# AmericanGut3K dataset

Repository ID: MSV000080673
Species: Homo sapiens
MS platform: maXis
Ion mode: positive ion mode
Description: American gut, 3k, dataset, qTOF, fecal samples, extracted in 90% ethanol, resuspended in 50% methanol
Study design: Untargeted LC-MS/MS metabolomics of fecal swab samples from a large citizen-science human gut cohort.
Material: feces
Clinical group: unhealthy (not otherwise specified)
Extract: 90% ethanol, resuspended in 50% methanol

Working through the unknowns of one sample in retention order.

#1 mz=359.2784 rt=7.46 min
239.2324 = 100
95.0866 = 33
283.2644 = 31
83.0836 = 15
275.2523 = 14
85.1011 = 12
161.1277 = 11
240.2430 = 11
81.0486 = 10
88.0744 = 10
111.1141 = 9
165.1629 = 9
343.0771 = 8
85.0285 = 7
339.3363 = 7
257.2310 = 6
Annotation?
Best ion formula, uncertain: C20H39O5+. Some main peaks are unassigned, so the spectrum may be mixed.

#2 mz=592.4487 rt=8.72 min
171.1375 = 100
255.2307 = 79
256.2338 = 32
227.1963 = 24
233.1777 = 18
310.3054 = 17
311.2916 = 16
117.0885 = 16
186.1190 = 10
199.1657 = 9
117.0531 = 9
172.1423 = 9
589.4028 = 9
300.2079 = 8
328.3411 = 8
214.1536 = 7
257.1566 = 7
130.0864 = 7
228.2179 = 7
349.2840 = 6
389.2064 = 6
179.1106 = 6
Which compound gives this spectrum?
By mass alone: 130.0864 C6H12NO2+. Formula: undetermined. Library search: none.

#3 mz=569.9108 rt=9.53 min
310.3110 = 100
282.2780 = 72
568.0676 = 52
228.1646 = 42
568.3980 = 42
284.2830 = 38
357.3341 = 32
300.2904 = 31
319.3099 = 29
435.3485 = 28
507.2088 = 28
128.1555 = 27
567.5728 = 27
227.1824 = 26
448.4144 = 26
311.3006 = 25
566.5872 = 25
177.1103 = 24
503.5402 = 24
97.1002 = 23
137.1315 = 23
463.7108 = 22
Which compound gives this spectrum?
By mass alone: 137.1315 C10H17+, 97.1002 C7H13+. Formula: undetermined. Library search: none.
